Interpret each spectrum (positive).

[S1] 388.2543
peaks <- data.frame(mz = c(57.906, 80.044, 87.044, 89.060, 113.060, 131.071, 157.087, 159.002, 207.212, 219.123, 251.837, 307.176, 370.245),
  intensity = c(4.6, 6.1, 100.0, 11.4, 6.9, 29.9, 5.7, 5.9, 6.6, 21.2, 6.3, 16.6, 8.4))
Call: Tentatively Octaethylene glycol, OCCOCCOCCOCCOCCOCCOCCOCCO (C16H34O9, [M+NH4]+). Class: Organooxygen compounds. Confidence 0.64. RT 116 s.
Peak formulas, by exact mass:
- 87.044 C4H7O2+
- 89.060 C4H9O2+
- 113.060 C6H9O2+
- 131.071 C6H11O3+
- 157.087 C8H13O3+
- 307.176 C14H27O7+ loss of C2H11NO2
Candidates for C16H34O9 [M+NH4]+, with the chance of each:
- Octaethylene glycol, OCCOCCOCCOCCOCCOCCOCCOCCO (0.64)
- other (0.36)

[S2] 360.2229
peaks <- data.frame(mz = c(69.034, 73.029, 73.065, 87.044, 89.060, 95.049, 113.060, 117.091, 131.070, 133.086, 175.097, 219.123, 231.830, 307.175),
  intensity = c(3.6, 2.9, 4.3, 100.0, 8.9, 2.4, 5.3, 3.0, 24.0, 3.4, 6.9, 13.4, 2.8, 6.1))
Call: Ion formula probably C14H34NO9+. This ion alone may not settle the call. Confidence 0.89. RT 116 s.
Peak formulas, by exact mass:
- 73.065 C4H9O+
- 87.044 C4H7O2+
- 89.060 C4H9O2+
- 113.060 C6H9O2+
- 131.070 C6H11O3+
- 175.097 C8H15O4+ loss of C6H19NO5
- 307.175 C14H27O7+ loss of 2 H2O + NH3

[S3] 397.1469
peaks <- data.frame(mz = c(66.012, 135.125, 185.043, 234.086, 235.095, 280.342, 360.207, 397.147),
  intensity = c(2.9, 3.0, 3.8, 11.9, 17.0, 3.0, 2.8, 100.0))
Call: The ion is C17H26NaO9+. RT 116 s.

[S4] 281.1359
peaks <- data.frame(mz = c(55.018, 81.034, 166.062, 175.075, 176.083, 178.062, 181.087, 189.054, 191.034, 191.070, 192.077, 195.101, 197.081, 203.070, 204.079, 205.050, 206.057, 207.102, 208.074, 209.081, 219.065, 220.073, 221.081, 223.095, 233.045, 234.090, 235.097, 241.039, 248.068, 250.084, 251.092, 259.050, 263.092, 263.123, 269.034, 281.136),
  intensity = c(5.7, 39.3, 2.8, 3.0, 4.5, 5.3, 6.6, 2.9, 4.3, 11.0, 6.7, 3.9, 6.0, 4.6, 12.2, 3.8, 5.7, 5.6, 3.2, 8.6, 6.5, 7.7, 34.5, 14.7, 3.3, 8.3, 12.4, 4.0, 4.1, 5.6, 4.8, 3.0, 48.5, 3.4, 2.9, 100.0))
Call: Fragments with one fitting formula: 81.034 C5H5O+, 55.018 C3H3O+. No formula scored well. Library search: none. RT 118 s.

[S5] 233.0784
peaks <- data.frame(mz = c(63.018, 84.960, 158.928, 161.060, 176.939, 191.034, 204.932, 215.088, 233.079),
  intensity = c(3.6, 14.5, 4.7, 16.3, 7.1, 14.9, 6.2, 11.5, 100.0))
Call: Ion formula probably C11H14NaO4+. This scan alone may not settle the call. RT 120 s.

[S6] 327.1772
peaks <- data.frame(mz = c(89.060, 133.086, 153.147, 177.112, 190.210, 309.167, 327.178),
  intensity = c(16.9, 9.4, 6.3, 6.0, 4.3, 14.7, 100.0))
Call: Ion formula probably C15H28NaO6+. This scan alone may not settle the call. Confidence 0.70. RT 120 s.
Peak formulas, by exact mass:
- 89.060 C4H9O2+
- 133.086 C6H13O3+ loss of C9H15NaO3
- 177.112 C8H17O4+ loss of C7H11NaO2
- 309.167 C15H26NaO5+ loss of H2O
- 327.178 C15H28NaO6+ (precursor)

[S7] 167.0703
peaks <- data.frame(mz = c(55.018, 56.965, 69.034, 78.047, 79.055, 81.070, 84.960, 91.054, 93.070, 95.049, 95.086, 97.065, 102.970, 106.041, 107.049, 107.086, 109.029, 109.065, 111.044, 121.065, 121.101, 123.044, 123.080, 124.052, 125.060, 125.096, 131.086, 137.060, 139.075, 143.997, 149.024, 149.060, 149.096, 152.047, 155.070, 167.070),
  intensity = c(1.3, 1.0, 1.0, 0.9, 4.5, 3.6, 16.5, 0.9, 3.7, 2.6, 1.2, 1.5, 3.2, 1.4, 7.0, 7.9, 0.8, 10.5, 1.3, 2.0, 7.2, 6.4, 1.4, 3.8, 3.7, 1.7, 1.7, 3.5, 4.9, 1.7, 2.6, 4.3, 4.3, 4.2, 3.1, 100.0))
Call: The ion is C9H11O3+. Possibly formed in the source. Confidence 1.00. RT 121 s.
Peak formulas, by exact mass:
- 55.018 C3H3O+ loss of C6H8O2
- 69.034 C4H5O+ loss of C5H6O2
- 79.055 C6H7+ loss of C3H4O3
- 81.070 C6H9+ loss of C3H2O3
- 91.054 C7H7+ loss of C2H4O3
- 93.070 C7H9+ loss of C2H2O3
- 95.049 C6H7O+ loss of C3H4O2
- 95.086 C7H11+ loss of C2O3
- 97.065 C6H9O+ loss of C3H2O2
- 107.049 C7H7O+ loss of C2H4O2
- 109.029 C6H5O2+ loss of C3H6O
- 109.065 C7H9O+ loss of C2H2O2
- 111.044 C6H7O2+ loss of C3H4O
- 121.065 C8H9O+ loss of CH2O2
- 123.044 C7H7O2+ loss of C2H4O
- 123.080 C8H11O+ loss of CO2
- 124.052 C7H8O2+•
- 125.060 C7H9O2+ loss of C2H2O
- 137.060 C8H9O2+ loss of CH2O
- 139.075 C8H11O2+ loss of CO
- 149.060 C9H9O2+ loss of H2O
- 152.047 C8H8O3+•
- 167.070 C9H11O3+ (precursor)

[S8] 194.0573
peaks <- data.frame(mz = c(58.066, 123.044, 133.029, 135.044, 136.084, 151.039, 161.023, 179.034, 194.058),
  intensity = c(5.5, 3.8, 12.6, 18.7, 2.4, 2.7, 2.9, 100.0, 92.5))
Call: Probably not a sample metabolite as such: calcium adduct ion, CaC4H14N2O4+. Confidence 0.63. RT 123 s.

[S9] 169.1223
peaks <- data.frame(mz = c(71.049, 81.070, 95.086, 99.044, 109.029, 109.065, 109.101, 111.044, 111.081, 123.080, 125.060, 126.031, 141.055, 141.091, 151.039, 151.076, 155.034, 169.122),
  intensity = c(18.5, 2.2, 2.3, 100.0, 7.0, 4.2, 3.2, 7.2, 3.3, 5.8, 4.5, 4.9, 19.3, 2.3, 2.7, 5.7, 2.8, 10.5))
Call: C10H17O2+; most likely C10H16O2 as [M+H]+. No structure assigned. Confidence 0.86. RT 124 s.
Peak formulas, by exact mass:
- 71.049 C4H7O+ loss of C6H10O
- 99.044 C5H7O2+ loss of C5H10
- 109.065 C7H9O+ loss of C3H8O
- 111.044 C6H7O2+ loss of C4H10
- 123.080 C8H11O+ loss of C2H6O
- 125.060 C7H9O2+ loss of C3H8
- 169.122 C10H17O2+ (precursor)

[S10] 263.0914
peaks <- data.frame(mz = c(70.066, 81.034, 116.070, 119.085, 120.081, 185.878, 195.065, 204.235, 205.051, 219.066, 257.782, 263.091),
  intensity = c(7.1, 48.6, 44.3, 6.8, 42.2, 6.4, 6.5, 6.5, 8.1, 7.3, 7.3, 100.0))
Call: Fragments with one fitting formula: 120.081 C8H10N+, 119.085 C9H11+, 116.070 C5H10NO2+, 81.034 C5H5O+, 70.066 C4H8N+. Often a marker: 120.081 (phenylalanine immonium); isomers are possible. No formula scored well. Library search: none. RT 126 s.

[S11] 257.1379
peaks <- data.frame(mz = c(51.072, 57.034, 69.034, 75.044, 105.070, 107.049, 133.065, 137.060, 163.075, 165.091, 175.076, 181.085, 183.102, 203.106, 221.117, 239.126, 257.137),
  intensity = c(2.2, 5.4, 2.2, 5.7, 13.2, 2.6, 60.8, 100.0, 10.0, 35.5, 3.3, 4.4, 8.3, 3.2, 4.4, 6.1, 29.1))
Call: Tentatively 2-[4-(3-Hydroxypropyl)-2-methoxyphenoxy]-1,3-propanediol, COc1cc(CCCO)ccc1OC(CO)CO (C13H20O5, [M+H]+). Confidence 0.65. RT 128 s.
Peak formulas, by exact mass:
- 57.034 C3H5O+
- 75.044 C3H7O2+ loss of C10H14O3
- 105.070 C8H9+ loss of C5H12O5
- 133.065 C9H9O+ loss of C4H12O4
- 137.060 C8H9O2+ loss of C5H12O3
- 163.075 C10H11O2+ loss of C3H10O3
- 165.091 C10H13O2+ loss of C3H8O3
- 181.085 C10H13O3+ loss of C3H8O2
- 183.102 C10H15O3+ loss of C3H6O2
- 221.117 C13H17O3+ loss of 2 H2O
- 257.137 C13H21O5+ (precursor)
Candidates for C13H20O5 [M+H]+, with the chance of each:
- 2-[4-(3-Hydroxypropyl)-2-methoxyphenoxy]-1,3-propanediol, COc1cc(CCCO)ccc1OC(CO)CO (0.65)
- other (0.35)

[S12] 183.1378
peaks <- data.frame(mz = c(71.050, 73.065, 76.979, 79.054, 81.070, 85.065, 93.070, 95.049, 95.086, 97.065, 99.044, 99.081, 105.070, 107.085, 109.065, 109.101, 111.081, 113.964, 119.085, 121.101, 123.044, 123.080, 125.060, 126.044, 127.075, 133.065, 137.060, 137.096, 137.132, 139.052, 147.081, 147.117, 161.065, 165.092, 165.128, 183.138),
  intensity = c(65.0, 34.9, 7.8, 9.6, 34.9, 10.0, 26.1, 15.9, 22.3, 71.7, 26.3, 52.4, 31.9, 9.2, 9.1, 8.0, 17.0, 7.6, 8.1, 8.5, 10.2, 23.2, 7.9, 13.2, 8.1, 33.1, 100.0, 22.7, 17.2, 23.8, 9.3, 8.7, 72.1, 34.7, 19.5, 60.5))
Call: C11H19O2+; most likely C11H18O2 as [M+H]+. No structure assigned. Confidence 0.81. RT 128 s.
Peak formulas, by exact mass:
- 71.050 C4H7O+ loss of C7H12O
- 73.065 C4H9O+ loss of C7H10O
- 79.054 C6H7+ loss of C5H12O2
- 81.070 C6H9+ loss of C5H10O2
- 85.065 C5H9O+ loss of C6H10O
- 93.070 C7H9+ loss of C4H10O2
- 95.049 C6H7O+ loss of C5H12O
- 95.086 C7H11+ loss of C4H8O2
- 97.065 C6H9O+ loss of C5H10O
- 99.044 C5H7O2+ loss of C6H12
- 99.081 C6H11O+ loss of C5H8O
- 105.070 C8H9+ loss of C3H10O2
- 107.085 C8H11+ loss of C3H8O2
- 109.065 C7H9O+ loss of C4H10O
- 109.101 C8H13+ loss of C3H6O2
- 111.081 C7H11O+ loss of C4H8O
- 119.085 C9H11+ loss of C2H8O2
- 121.101 C9H13+ loss of C2H6O2
- 123.080 C8H11O+ loss of C3H8O
- 125.060 C7H9O2+ loss of C4H10
- 127.075 C7H11O2+ loss of C4H8
- 137.096 C9H13O+ loss of C2H6O
- 137.132 C10H17+ loss of CH2O2
- 147.117 C11H15+ loss of 2 H2O
- 165.128 C11H17O+ loss of H2O
- 183.138 C11H19O2+ (precursor)

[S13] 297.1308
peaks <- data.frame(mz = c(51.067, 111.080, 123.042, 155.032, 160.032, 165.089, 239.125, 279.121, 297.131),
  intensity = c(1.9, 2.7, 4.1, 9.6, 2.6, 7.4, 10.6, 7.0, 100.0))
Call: C13H22NaO6+; most likely C13H22O6 as [M+Na]+. No structure assigned. Confidence 0.76. RT 128 s.
Peak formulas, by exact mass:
- 111.080 C7H11O+ loss of C6H11NaO5
- 123.042 C5H8NaO2+ loss of C8H14O4
- 155.032 C5H8NaO4+ loss of C8H14O2
- 165.089 C8H14NaO2+ loss of C5H8O4
- 239.125 C11H20NaO4+ loss of C2H2O2
- 279.121 C13H20NaO5+ loss of H2O
- 297.131 C13H22NaO6+ (precursor)

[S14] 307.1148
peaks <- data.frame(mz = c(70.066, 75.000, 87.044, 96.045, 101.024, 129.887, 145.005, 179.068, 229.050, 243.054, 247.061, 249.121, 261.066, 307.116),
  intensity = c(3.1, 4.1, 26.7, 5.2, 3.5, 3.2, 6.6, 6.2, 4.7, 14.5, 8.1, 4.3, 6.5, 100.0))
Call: Fragments with one fitting formula: 101.024 C4H5O3+, 96.045 C5H6NO+, 87.044 C4H7O2+, 70.066 C4H8N+. No formula scored well. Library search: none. RT 129 s.

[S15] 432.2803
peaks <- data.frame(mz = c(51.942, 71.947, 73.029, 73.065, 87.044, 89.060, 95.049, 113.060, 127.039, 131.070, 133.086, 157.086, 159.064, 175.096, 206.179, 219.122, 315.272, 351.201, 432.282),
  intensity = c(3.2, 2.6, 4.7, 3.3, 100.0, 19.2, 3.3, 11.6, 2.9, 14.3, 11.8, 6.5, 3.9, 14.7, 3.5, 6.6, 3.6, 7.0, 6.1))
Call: [M+NH4]+ of C18H38O10, probably Nonaethylene glycol, OCCOCCOCCOCCOCCOCCOCCOCCOCCO. Confidence 0.78. RT 130 s.
Peak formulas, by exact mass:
- 73.029 C3H5O2+
- 87.044 C4H7O2+
- 89.060 C4H9O2+
- 113.060 C6H9O2+
- 131.070 C6H11O3+
- 133.086 C6H13O3+
- 157.086 C8H13O3+
- 175.096 C8H15O4+
- 219.122 C10H19O5+
- 351.201 C16H31O8+ loss of C2H11NO2
- 432.282 C18H42NO10+ (precursor)
Candidates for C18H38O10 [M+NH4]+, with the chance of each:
- Nonaethylene glycol, OCCOCCOCCOCCOCCOCCOCCOCCOCCO (0.78)
- other (0.22)

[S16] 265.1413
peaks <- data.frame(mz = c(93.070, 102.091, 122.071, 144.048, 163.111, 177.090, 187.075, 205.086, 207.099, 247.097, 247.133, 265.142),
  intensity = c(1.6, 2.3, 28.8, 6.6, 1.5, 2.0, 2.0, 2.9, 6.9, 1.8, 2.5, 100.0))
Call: Ion formula probably C13H22NaO4+. This scan alone may not settle the call. RT 131 s.

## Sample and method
Sample origin: Homo sapiens
Acquired on: Q Exactive
Preparation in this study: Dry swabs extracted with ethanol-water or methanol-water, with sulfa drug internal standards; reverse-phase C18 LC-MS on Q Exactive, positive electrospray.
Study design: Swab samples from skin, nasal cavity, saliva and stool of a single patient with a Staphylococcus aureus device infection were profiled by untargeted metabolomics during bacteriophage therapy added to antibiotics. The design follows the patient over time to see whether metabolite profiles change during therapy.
Material: feces swab
Clinical group: Staphylococcus aureus device infection
Treatment: bacteriophage therapy with antibiotics
Time: day 31
Extract: ethanol-water (9:1)
Method: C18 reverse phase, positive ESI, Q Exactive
Data set: Bacteriophage
